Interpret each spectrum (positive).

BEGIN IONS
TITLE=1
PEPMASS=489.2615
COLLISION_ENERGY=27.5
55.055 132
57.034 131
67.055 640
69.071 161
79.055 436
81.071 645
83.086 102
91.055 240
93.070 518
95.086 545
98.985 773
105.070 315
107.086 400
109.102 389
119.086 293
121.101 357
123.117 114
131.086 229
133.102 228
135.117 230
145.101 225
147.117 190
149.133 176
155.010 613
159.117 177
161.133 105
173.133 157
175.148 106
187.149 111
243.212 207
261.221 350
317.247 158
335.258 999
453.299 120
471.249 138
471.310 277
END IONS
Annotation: Best ion formula, uncertain: C24H42O8P+.
Peak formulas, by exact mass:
  335.258 C21H35O3+
  317.247 C21H33O2+
  261.221 C18H29O+
  243.212 C18H27+
  187.149 C14H19+
  175.148 C13H19+
  173.133 C13H17+
  161.133 C12H17+
  159.117 C12H15+
  155.010 C3H8O5P+
  149.133 C11H17+
  147.117 C11H15+
  145.101 C11H13+
  135.117 C10H15+
  133.102 C10H13+
  131.086 C10H11+
  123.117 C9H15+
  121.101 C9H13+
  119.086 C9H11+
  109.102 C8H13+
  107.086 C8H11+
  105.070 C8H9+
  98.985 H4O4P+
  95.086 C7H11+
  93.070 C7H9+
  91.055 C7H7+
  83.086 C6H11+
  81.071 C6H9+
  79.055 C6H7+
  69.071 C5H9+
  67.055 C5H7+
  57.034 C3H5O+
  55.055 C4H7+

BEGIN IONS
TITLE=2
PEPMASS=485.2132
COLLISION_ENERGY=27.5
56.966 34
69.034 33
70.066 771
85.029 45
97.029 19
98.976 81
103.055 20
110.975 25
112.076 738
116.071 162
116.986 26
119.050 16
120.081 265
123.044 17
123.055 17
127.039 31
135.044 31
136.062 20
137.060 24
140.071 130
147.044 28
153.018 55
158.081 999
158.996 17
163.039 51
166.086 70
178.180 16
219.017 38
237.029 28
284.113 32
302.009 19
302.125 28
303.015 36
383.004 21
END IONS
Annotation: Low-mass fragments fit 158.081 C7H12NO3+, 140.071 C7H10NO2+, 120.081 C8H10N+, 116.071 C5H10NO2+, 112.076 C6H10NO+. No confident formula. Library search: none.

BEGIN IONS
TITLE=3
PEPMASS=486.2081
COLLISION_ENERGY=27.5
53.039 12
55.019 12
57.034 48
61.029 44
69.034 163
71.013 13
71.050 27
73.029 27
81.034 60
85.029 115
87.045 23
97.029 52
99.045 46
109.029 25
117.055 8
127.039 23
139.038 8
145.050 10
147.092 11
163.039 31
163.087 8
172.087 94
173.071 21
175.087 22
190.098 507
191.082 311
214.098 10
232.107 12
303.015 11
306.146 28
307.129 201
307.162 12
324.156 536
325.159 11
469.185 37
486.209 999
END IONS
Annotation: Precursor loses C6H10O5 to 324.156. Ranked ion formulas (unconfirmed): C21H32N3O10+, score 0.59. Assuming C21H32N3O10+: main product ions: 324.156 C15H22N3O5+, 307.129 C15H19N2O5+, 306.146 C15H20N3O4+, 191.082 C10H11N2O2+, 190.098 C10H12N3O+, 175.087 C10H11N2O+, 172.087 C10H10N3+, 163.039 C9H7O3+, 127.039 C6H7O3+, 109.029 C6H5O2+, 99.045 C5H7O2+, 97.029 C5H5O2+, 87.045 C4H7O2+, 85.029 C4H5O2+, 81.034 C5H5O+, 73.029 C3H5O2+, 71.050 C4H7O+, 69.034 C4H5O+, 61.029 C2H5O2+, 57.034 C3H5O+. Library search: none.

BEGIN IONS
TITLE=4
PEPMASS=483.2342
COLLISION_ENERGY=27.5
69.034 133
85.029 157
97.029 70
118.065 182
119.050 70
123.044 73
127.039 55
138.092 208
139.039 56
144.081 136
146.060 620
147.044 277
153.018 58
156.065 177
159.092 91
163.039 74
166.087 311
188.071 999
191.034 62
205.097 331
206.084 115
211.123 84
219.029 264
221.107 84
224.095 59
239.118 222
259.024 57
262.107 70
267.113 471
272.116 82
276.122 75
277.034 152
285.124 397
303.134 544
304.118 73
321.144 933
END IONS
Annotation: Low-mass fragments fit 159.092 C10H11N2+, 156.065 C7H10NO3+, 144.081 C10H10N+, 139.039 C7H7O3+, 138.092 C8H12NO+, 127.039 C6H7O3+, 123.044 C7H7O2+, 118.065 C8H8N+, 97.029 C5H5O2+, 85.029 C4H5O2+. No confident formula. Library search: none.

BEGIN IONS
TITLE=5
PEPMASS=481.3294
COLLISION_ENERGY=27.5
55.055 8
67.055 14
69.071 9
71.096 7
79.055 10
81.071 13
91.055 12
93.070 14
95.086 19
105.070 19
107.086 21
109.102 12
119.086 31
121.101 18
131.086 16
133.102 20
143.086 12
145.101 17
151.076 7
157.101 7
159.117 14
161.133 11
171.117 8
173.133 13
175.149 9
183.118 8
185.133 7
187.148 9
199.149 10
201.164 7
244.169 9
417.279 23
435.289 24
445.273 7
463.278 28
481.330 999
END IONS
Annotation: Precursor loses C2H6O to 435.289. Low-mass fragments fit 173.133 C13H17+, 171.117 C13H15+, 161.133 C12H17+, 159.117 C12H15+, 157.101 C12H13+, 151.076 C9H11O2+, 145.101 C11H13+, 143.086 C11H11+, 133.102 C10H13+, 131.086 C10H11+, 121.101 C9H13+, 119.086 C9H11+, 109.102 C8H13+, 107.086 C8H11+, 105.070 C8H9+, 93.070 C7H9+, 91.055 C7H7+, 81.071 C6H9+, 79.055 C6H7+. No confident formula. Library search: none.

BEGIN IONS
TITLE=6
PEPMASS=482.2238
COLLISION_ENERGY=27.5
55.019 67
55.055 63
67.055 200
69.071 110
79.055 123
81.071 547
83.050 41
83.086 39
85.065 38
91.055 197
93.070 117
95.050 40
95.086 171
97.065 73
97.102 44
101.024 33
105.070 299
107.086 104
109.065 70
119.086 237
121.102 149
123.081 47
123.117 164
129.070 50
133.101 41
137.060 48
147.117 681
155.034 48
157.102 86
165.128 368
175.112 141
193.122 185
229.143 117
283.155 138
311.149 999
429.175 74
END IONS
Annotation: Low-mass fragments fit 165.128 C11H17O+, 157.102 C12H13+, 147.117 C11H15+, 123.117 C9H15+, 121.102 C9H13+, 119.086 C9H11+, 109.065 C7H9O+, 107.086 C8H11+, 105.070 C8H9+, 97.065 C6H9O+, 95.086 C7H11+, 93.070 C7H9+, 91.055 C7H7+. No confident formula. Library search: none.

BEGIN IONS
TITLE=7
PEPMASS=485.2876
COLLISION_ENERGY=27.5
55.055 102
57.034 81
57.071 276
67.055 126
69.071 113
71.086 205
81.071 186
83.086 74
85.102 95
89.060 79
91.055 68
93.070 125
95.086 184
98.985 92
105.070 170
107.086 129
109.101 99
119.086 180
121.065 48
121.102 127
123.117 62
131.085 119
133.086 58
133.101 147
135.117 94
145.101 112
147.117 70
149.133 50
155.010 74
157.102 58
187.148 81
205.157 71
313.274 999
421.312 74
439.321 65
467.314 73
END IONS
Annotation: Tentatively the lipid LPG 16:0 (C22H45O9P, [M+H]+).
Peak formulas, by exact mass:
  313.274 C19H37O3+
  187.148 C14H19+
  157.102 C12H13+
  155.010 C3H8O5P+
  149.133 C11H17+
  147.117 C11H15+
  145.101 C11H13+
  135.117 C10H15+
  133.101 C10H13+
  133.086 C6H13O3+
  131.085 C10H11+
  123.117 C9H15+
  121.102 C9H13+
  121.065 C8H9O+
  119.086 C9H11+
  109.101 C8H13+
  107.086 C8H11+
  105.070 C8H9+
  98.985 H4O4P+
  95.086 C7H11+
  93.070 C7H9+
  91.055 C7H7+
  89.060 C4H9O2+
  85.102 C6H13+
  83.086 C6H11+
  81.071 C6H9+
  71.086 C5H11+
  69.071 C5H9+
  67.055 C5H7+
  57.071 C4H9+
  57.034 C3H5O+
  55.055 C4H7+

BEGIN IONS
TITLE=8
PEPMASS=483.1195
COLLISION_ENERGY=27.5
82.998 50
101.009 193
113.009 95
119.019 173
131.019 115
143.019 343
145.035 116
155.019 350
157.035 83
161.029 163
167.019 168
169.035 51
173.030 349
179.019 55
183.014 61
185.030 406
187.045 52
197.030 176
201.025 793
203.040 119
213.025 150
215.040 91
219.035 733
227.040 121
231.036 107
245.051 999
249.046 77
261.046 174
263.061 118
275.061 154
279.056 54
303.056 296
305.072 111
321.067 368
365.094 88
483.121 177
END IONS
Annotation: Precursor loses C6H10O5 to 321.067, C6H12O6 to 303.056. No confident formula. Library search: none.

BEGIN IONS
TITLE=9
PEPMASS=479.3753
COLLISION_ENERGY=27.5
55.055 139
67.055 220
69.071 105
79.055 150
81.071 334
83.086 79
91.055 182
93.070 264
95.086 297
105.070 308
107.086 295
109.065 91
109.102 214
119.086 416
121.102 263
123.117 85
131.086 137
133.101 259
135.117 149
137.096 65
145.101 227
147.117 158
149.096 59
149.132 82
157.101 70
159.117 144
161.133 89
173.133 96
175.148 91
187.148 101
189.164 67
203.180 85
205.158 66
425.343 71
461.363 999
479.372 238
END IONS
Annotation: Low-mass fragments fit 173.133 C13H17+, 161.133 C12H17+, 159.117 C12H15+, 157.101 C12H13+, 149.132 C11H17+, 149.096 C10H13O+, 147.117 C11H15+, 145.101 C11H13+, 137.096 C9H13O+, 135.117 C10H15+, 133.101 C10H13+, 131.086 C10H11+, 123.117 C9H15+, 121.102 C9H13+, 119.086 C9H11+, 109.102 C8H13+, 109.065 C7H9O+, 107.086 C8H11+, 105.070 C8H9+, 95.086 C7H11+, 93.070 C7H9+, 91.055 C7H7+, 79.055 C6H7+. No confident formula. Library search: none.

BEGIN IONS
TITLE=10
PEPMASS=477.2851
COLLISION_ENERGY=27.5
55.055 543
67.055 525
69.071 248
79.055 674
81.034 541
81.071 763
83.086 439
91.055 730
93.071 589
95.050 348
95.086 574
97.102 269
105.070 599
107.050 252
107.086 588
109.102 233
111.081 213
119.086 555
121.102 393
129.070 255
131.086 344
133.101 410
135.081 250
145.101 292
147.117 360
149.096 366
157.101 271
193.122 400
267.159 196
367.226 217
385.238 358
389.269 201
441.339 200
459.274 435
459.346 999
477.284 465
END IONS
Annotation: The ion is C27H41O7+.
Peak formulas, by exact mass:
  477.284 C27H41O7+ precursor
  459.274 C27H39O6+ (H2O lost)
  389.269 C24H37O4+ (C3H4O3 lost)
  385.238 C24H33O4+ (C3H8O3 lost)
  267.159 C15H23O4+
  193.122 C12H17O2+
  157.101 C12H13+
  149.096 C10H13O+
  147.117 C11H15+
  145.101 C11H13+
  135.081 C9H11O+
  133.101 C10H13+
  131.086 C10H11+
  129.070 C10H9+
  121.102 C9H13+
  119.086 C9H11+
  111.081 C7H11O+
  109.102 C8H13+
  107.086 C8H11+
  107.050 C7H7O+
  105.070 C8H9+
  97.102 C7H13+
  95.086 C7H11+
  95.050 C6H7O+
  93.071 C7H9+
  91.055 C7H7+
  83.086 C6H11+
  81.071 C6H9+
  81.034 C5H5O+
  79.055 C6H7+
  69.071 C5H9+
  67.055 C5H7+
  55.055 C4H7+

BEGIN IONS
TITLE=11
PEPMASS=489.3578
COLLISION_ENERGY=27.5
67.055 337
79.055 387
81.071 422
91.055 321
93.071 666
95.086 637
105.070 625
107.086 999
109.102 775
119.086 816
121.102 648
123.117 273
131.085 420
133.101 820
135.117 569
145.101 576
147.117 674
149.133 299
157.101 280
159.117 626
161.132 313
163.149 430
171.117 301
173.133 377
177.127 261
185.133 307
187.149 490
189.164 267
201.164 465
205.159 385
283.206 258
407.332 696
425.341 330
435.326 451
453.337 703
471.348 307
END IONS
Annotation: Ion C30H49O5+, likely [M+H]+ of C30H48O5; structure open. Class: Prenol lipids.
Peak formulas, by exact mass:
  471.348 C30H47O4+ (H2O lost)
  453.337 C30H45O3+ (2 H2O lost)
  435.326 C30H43O2+ (3 H2O lost)
  425.341 C29H45O2+ (CH2O2 + H2O lost)
  407.332 C29H43O+ (CH6O4 lost)
  283.206 C20H27O+
  205.159 C14H21O+
  201.164 C15H21+
  189.164 C14H21+
  187.149 C14H19+
  185.133 C14H17+
  177.127 C12H17O+
  173.133 C13H17+
  171.117 C13H15+
  163.149 C12H19+
  161.132 C12H17+
  159.117 C12H15+
  157.101 C12H13+
  149.133 C11H17+
  147.117 C11H15+
  145.101 C11H13+
  135.117 C10H15+
  133.101 C10H13+
  131.085 C10H11+
  123.117 C9H15+
  121.102 C9H13+
  119.086 C9H11+
  109.102 C8H13+
  107.086 C8H11+
  105.070 C8H9+
  95.086 C7H11+
  93.071 C7H9+
  91.055 C7H7+
  81.071 C6H9+
  79.055 C6H7+
  67.055 C5H7+
Chance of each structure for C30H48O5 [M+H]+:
  0.11 euscaphic acid, CC1CCC2(C(=O)O)CCC3(C)C(=CCC4C5(C)CC(O)C(O)C(C)(C)C5CCC43C)C2C1(C)O
  0.09 Asiatic Acid, CC1CCC2(C(=O)O)CCC3(C)C(=CCC4C5(C)CC(O)C(O)C(C)(CO)C5CCC43C)C2C1C
  0.05 CC1CC(C(=O)O)C2CCC3(C)C(=CCC4C5(C)CC(O)C(O)C(C)(CO)C5CCC43C)C2C1C
  0.03 CC1CCC2(C(=O)O)CCC3(C)C(=CCC4C5(C)CCC(O)(O)C(C)(CO)C5CCC43C)C2C1C
  0.03 arjunic acid, CC1(C)CCC2(C(=O)O)CCC3(C)C(=CCC4C5(C)CC(O)C(O)C(C)(C)C5CCC43C)C2C1O
  0.69 other

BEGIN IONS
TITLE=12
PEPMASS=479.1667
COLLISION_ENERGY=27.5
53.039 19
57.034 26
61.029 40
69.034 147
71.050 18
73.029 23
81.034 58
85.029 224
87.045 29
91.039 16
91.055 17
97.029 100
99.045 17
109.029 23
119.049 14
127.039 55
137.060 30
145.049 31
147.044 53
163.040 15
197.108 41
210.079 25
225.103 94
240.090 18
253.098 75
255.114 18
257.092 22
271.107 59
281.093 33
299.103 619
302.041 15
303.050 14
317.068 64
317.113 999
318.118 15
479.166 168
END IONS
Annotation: Ion C22H27N2O10+, likely [M+H]+ of C22H26N2O10; structure open.
Peak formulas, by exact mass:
  479.166 C22H27N2O10+ precursor
  317.113 C16H17N2O5+
  299.103 C16H15N2O4+
  271.107 C15H15N2O3+
  253.098 C15H13N2O2+
  225.103 C14H13N2O+
  197.108 C13H13N2+
  147.044 C9H7O2+
  127.039 C6H7O3+
  97.029 C5H5O2+
  85.029 C4H5O2+
  81.034 C5H5O+
  69.034 C4H5O+
  61.029 C2H5O2+

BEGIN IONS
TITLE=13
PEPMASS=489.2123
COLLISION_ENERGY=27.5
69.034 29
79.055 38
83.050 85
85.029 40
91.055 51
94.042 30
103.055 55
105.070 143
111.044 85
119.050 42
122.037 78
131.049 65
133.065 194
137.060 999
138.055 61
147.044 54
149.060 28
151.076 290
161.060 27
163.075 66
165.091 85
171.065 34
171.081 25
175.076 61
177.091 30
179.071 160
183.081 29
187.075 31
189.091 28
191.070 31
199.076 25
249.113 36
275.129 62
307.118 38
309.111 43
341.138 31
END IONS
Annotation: Best ion formula, uncertain: C26H33O9+.
Peak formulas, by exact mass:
  275.129 C16H19O4+
  179.071 C10H11O3+
  175.076 C11H11O2+
  165.091 C10H13O2+
  163.075 C10H11O2+
  151.076 C9H11O2+
  147.044 C9H7O2+
  137.060 C8H9O2+
  133.065 C9H9O+
  131.049 C9H7O+
  119.050 C8H7O+
  111.044 C6H7O2+
  105.070 C8H9+
  103.055 C8H7+
  91.055 C7H7+
  85.029 C4H5O2+
  83.050 C5H7O+

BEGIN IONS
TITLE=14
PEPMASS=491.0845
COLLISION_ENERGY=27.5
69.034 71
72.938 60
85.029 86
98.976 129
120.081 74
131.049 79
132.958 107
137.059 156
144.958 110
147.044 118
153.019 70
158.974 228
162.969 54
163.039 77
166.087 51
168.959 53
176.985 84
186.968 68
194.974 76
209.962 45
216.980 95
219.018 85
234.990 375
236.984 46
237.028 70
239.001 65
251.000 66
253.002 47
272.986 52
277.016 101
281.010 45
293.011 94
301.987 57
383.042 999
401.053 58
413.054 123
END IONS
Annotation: Low-mass fragments fit 166.087 C9H12NO2+, 120.081 C8H10N+. Ranked ion formulas (unconfirmed): C17H26NaO11P2+, score 0.19. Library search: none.

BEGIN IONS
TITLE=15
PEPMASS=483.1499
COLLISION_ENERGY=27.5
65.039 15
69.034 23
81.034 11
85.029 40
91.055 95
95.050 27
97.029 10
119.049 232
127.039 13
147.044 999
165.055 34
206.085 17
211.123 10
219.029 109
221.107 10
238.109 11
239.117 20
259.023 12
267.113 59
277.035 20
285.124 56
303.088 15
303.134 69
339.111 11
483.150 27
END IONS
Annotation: Best ion formula, uncertain: C22H27O12+.
Peak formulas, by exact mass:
  483.150 C22H27O12+ precursor
  219.029 C11H7O5+
  147.044 C9H7O2+
  119.049 C8H7O+
  91.055 C7H7+
  85.029 C4H5O2+

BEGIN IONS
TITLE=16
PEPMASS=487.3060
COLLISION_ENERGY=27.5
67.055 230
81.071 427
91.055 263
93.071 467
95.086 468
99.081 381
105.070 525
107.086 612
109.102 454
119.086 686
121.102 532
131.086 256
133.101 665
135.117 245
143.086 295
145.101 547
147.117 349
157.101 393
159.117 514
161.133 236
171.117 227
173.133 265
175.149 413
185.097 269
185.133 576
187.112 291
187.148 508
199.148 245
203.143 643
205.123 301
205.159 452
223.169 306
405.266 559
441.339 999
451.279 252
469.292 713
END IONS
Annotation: Best ion formula, uncertain: C29H43O6+.
Peak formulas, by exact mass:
  223.169 C14H23O2+
  205.159 C14H21O+
  205.123 C13H17O2+
  203.143 C14H19O+
  199.148 C15H19+
  187.148 C14H19+
  187.112 C13H15O+
  185.133 C14H17+
  185.097 C13H13O+
  175.149 C13H19+
  173.133 C13H17+
  171.117 C13H15+
  161.133 C12H17+
  159.117 C12H15+
  157.101 C12H13+
  147.117 C11H15+
  145.101 C11H13+
  143.086 C11H11+
  135.117 C10H15+
  133.101 C10H13+
  131.086 C10H11+
  121.102 C9H13+
  119.086 C9H11+
  109.102 C8H13+
  107.086 C8H11+
  105.070 C8H9+
  99.081 C6H11O+
  95.086 C7H11+
  93.071 C7H9+
  91.055 C7H7+
  81.071 C6H9+
  67.055 C5H7+

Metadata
Species named by the depositors: Rosa multiflora
Acquired on: Q Exactive
Study: Reference metabolome of Rosa multiflora, several tissues, redundant spectra removed
